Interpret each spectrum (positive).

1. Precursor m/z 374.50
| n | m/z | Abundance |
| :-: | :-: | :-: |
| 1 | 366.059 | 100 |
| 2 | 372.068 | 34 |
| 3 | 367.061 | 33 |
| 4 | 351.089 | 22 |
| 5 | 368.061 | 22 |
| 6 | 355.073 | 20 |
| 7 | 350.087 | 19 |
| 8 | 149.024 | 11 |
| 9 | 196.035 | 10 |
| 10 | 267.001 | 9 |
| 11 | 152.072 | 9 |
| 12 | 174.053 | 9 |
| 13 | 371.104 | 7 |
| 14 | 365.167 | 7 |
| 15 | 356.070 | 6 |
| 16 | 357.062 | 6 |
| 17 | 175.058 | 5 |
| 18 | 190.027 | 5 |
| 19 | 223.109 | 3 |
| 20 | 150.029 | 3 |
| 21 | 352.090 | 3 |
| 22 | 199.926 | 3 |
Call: Reads as siloxane background ion. A better scan would help confirm this. Confidence 0.93. Retention time: 325 s.

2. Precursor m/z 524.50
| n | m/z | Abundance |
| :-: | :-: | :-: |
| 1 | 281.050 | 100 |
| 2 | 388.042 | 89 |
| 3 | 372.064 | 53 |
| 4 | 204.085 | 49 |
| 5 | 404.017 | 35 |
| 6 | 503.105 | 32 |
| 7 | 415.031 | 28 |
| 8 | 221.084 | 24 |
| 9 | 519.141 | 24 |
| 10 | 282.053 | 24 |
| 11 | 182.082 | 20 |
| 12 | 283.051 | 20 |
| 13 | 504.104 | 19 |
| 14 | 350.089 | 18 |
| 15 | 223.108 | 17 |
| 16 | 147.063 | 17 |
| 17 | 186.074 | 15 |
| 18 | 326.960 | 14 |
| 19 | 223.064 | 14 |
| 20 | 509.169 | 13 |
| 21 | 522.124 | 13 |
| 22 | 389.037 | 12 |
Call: Reads as siloxane background ion. A better scan would help confirm this. Confidence 0.93. Retention time: 325 s.

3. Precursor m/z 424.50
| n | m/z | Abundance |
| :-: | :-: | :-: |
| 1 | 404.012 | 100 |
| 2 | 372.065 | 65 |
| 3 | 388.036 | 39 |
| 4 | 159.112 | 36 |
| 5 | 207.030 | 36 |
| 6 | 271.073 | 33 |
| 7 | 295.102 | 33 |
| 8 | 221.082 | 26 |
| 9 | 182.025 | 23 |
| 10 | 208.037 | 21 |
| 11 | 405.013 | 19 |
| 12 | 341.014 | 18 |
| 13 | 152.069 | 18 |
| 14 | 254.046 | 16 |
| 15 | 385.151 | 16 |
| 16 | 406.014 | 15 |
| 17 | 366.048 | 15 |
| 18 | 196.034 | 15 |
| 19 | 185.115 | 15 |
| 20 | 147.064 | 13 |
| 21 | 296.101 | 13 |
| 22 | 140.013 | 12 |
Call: Reads as siloxane background ion. A better scan would help confirm this. Confidence 0.93. Retention time: 323 s.

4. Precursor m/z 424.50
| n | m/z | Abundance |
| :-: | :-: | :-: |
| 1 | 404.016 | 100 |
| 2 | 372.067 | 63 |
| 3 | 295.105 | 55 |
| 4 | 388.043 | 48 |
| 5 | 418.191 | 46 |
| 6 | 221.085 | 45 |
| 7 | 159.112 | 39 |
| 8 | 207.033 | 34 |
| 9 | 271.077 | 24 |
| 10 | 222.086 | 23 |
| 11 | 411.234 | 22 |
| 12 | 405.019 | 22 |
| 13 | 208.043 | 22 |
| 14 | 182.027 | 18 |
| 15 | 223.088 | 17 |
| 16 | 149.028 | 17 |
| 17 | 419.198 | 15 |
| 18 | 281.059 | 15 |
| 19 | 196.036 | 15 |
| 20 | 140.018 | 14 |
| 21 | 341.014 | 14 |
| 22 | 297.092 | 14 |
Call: Reads as siloxane background ion. A better scan would help confirm this. Confidence 0.93. Retention time: 326 s.

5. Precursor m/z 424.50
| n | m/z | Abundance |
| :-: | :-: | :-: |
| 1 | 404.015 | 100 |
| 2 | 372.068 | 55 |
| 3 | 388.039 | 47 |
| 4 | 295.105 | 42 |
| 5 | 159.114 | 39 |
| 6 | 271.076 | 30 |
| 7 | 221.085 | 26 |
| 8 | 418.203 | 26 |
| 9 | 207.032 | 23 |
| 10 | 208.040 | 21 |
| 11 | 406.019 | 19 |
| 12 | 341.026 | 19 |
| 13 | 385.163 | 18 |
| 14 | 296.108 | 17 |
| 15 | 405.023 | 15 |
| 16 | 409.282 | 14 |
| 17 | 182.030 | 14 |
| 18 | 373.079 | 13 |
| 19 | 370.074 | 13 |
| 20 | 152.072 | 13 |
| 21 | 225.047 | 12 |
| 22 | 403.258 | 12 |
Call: Reads as siloxane background ion. A better scan would help confirm this. Confidence 0.93. Retention time: 325 s.

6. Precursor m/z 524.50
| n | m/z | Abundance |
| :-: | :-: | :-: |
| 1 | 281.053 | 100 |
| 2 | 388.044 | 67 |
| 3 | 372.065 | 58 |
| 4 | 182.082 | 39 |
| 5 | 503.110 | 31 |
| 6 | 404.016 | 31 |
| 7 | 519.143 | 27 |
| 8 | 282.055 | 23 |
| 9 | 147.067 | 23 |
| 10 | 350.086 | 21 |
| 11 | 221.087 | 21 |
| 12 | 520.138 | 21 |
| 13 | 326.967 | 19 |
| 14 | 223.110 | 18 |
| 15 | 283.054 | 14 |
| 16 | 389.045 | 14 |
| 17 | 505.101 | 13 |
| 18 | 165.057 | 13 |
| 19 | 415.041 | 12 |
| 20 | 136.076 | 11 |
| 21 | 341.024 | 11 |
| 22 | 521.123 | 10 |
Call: Reads as siloxane background ion. A better scan would help confirm this. Confidence 0.93. Retention time: 323 s.

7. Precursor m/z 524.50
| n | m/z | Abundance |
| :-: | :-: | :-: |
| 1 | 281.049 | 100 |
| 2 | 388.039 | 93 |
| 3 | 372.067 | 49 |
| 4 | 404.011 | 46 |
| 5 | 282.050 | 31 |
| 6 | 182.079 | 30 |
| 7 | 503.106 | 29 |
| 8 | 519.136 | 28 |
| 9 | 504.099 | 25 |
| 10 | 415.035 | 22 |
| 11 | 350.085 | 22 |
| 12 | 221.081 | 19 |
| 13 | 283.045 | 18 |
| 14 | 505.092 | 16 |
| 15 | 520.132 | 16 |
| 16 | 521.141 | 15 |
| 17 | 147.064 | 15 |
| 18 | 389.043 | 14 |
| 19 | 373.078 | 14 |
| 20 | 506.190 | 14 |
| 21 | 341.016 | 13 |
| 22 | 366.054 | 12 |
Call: Reads as siloxane background ion. A better scan would help confirm this. Confidence 0.93. Retention time: 322 s.

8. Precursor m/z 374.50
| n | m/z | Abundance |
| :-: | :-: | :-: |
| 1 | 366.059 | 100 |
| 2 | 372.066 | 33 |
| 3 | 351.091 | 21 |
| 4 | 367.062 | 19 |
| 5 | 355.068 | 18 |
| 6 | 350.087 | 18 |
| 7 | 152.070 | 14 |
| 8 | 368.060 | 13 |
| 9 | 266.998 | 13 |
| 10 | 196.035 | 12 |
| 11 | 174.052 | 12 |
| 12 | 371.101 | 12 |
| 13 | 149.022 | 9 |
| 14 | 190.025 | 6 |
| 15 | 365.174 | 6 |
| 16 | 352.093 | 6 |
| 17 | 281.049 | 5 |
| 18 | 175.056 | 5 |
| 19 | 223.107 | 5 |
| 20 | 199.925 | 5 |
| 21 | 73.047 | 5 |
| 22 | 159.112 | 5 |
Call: Reads as siloxane background ion. A better scan would help confirm this. Confidence 0.93. Retention time: 325 s.

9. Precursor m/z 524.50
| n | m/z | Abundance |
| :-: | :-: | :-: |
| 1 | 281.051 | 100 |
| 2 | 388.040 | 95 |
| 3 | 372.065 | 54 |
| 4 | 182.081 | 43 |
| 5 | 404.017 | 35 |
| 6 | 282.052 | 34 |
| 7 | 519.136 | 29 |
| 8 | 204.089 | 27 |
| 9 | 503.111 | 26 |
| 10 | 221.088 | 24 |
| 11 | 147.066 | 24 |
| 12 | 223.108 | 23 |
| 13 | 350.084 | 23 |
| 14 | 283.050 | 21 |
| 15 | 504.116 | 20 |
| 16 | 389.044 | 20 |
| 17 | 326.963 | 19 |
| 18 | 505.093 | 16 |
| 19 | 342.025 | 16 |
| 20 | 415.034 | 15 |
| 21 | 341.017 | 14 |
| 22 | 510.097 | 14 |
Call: Reads as siloxane background ion. A better scan would help confirm this. Confidence 0.93. Retention time: 325 s.

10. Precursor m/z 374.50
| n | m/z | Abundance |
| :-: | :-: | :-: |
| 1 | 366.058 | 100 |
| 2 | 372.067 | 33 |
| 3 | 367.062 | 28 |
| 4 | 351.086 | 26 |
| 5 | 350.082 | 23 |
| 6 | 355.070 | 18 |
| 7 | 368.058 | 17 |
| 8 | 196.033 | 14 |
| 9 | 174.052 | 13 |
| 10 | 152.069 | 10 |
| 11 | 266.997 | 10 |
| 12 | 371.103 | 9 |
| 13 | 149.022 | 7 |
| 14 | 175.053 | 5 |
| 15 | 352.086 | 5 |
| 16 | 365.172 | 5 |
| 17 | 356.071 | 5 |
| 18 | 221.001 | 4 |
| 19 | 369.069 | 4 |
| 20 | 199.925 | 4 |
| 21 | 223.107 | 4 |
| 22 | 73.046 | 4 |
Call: Reads as siloxane background ion. A better scan would help confirm this. Confidence 0.93. Retention time: 324 s.

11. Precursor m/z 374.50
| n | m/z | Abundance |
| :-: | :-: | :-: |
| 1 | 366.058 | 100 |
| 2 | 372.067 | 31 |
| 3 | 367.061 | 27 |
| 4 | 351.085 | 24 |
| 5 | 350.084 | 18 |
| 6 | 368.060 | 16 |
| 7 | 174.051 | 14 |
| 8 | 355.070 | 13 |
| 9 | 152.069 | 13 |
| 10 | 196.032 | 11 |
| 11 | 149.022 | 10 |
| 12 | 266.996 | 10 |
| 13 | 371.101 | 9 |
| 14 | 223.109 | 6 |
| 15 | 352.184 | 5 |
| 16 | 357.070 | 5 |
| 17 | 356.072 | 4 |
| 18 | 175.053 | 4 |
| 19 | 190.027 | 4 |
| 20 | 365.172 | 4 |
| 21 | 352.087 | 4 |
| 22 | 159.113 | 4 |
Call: Reads as siloxane background ion. A better scan would help confirm this. Confidence 0.93. Retention time: 323 s.

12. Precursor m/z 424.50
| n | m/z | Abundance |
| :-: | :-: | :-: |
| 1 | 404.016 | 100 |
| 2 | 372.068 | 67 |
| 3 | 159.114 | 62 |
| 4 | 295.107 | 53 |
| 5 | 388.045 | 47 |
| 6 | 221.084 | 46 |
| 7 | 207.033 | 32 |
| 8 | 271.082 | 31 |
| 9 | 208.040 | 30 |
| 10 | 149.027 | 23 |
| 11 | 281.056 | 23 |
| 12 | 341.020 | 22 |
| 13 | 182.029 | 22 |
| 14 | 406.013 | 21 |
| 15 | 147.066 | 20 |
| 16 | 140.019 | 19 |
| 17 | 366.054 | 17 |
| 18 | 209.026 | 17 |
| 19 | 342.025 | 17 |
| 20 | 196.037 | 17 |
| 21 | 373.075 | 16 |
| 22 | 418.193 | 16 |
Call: Reads as siloxane background ion. A better scan would help confirm this. Confidence 0.93. Retention time: 325 s.

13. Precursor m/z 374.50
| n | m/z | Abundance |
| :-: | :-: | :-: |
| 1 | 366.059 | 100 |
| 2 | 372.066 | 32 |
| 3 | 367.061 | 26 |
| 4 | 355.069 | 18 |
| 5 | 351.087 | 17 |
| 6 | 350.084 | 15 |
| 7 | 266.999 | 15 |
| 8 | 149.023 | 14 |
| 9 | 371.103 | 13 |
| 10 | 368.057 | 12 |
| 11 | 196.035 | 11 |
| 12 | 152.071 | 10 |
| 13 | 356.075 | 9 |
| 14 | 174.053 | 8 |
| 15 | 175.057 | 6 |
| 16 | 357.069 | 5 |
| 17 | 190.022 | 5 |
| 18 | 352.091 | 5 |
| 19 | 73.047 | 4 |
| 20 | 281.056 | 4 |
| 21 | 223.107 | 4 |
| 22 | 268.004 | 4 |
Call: Reads as siloxane background ion. A better scan would help confirm this. Confidence 0.93. Retention time: 326 s.

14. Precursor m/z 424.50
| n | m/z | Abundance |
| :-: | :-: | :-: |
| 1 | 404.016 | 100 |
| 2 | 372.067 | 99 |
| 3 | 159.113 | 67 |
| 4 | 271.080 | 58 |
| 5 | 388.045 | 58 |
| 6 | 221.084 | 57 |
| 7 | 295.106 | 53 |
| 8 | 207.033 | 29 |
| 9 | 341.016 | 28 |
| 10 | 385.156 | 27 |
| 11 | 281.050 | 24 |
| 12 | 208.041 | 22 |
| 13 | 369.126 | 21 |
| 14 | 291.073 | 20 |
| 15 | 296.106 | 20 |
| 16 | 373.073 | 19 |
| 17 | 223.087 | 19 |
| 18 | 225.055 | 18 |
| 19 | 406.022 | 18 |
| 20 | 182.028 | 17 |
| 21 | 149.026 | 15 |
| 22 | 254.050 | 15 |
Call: Reads as siloxane background ion. A better scan would help confirm this. Confidence 0.93. Retention time: 322 s.

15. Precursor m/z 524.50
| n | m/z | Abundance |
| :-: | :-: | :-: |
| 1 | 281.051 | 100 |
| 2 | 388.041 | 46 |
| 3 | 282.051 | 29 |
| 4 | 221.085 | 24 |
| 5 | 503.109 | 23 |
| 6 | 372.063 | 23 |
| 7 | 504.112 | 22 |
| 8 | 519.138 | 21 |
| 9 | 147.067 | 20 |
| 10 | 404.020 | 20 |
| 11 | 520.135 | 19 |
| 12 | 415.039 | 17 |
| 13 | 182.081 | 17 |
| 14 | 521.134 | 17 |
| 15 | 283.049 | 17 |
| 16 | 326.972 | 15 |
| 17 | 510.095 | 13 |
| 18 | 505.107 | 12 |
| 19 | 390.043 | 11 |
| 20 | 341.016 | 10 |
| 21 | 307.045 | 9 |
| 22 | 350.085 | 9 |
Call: Reads as siloxane background ion. Confidence 0.95. Retention time: 321 s.

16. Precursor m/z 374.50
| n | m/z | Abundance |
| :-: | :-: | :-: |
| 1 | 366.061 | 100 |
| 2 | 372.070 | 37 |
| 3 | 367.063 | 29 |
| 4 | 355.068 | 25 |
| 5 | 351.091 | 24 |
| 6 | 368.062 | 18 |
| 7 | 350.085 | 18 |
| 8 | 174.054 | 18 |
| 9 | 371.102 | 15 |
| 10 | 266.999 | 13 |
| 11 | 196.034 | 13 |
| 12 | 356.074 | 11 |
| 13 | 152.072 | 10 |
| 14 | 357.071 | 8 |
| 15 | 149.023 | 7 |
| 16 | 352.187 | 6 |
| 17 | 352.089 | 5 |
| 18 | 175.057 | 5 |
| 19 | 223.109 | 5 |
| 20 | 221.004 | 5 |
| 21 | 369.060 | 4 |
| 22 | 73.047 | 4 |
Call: Reads as siloxane background ion. A better scan would help confirm this. Confidence 0.93. Retention time: 323 s.

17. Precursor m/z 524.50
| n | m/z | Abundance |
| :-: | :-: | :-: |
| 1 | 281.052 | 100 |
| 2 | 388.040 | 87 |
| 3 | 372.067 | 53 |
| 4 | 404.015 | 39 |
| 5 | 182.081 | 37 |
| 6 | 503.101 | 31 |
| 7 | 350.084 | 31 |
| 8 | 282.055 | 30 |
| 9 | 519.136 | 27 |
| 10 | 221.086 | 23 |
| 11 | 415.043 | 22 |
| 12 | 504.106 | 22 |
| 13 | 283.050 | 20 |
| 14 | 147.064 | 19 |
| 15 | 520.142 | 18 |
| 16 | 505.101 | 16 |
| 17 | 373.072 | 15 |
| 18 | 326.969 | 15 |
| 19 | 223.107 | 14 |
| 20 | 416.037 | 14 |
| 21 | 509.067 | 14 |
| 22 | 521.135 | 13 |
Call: Reads as siloxane background ion. A better scan would help confirm this. Confidence 0.93. Retention time: 323 s.

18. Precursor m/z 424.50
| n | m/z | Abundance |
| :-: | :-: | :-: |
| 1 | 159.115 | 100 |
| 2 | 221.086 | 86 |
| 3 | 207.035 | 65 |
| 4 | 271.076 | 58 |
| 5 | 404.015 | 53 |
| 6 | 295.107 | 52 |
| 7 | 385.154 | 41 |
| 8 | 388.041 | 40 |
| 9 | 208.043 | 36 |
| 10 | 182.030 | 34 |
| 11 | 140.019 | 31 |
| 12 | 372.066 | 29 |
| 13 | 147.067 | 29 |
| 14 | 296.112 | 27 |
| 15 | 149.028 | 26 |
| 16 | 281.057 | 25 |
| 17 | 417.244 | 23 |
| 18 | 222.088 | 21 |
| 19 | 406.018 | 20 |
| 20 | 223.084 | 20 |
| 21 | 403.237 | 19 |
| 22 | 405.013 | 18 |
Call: Reads as siloxane background ion. A better scan would help confirm this. Confidence 0.93. Retention time: 321 s.

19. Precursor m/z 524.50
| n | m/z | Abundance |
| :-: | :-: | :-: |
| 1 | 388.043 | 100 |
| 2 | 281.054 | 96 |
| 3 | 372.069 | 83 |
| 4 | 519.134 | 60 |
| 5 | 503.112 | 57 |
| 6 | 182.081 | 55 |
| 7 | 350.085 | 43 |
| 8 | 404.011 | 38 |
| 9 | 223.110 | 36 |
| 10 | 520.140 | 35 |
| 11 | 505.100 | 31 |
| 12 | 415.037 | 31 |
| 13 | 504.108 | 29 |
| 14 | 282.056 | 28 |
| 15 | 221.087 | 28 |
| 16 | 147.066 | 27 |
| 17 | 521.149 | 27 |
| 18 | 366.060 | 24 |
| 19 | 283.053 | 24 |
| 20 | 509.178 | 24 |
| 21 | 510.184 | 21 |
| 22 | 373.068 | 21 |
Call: Reads as siloxane background ion. A better scan would help confirm this. Confidence 0.93. Retention time: 324 s.

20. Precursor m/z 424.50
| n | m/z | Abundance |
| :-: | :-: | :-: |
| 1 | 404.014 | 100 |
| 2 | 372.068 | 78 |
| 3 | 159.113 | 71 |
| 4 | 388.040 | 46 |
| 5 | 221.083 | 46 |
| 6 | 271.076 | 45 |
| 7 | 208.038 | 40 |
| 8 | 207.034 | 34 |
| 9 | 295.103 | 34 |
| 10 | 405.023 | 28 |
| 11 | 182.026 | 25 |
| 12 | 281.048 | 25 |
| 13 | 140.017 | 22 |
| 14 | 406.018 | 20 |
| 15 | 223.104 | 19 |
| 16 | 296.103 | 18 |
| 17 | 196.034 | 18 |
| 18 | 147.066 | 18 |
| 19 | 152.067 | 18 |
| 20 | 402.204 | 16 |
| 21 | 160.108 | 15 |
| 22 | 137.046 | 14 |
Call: Reads as siloxane background ion. A better scan would help confirm this. Confidence 0.93. Retention time: 323 s.

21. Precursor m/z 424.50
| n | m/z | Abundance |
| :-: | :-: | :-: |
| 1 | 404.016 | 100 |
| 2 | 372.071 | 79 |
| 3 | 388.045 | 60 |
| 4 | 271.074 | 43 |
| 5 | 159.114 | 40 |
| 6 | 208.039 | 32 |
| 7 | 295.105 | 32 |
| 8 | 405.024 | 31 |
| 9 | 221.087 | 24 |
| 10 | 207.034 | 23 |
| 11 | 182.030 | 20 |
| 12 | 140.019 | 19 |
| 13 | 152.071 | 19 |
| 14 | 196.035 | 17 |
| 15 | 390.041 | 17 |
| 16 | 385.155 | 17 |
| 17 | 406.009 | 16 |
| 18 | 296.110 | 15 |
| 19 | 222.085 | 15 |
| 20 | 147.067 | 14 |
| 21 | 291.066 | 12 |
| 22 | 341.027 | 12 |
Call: Reads as siloxane background ion. A better scan would help confirm this. Confidence 0.93. Retention time: 324 s.

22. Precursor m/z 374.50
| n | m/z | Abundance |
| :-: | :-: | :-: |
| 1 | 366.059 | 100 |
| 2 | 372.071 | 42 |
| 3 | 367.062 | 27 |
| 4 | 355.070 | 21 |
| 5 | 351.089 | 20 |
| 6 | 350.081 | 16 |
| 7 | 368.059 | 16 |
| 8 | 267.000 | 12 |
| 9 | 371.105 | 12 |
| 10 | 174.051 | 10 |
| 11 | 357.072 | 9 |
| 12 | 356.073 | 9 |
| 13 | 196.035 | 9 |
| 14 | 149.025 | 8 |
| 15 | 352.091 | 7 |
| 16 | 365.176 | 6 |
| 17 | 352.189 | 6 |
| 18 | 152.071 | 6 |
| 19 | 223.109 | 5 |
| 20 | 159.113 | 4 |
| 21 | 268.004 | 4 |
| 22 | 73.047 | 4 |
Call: Reads as siloxane background ion. A better scan would help confirm this. Confidence 0.93. Retention time: 322 s.

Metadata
Organism: Homo sapiens
Instrument: TripleTOF 5600+
Sample metadata: method: SWATH positive mode; material: serum; clinical group: NASH without carcinoma
Dataset: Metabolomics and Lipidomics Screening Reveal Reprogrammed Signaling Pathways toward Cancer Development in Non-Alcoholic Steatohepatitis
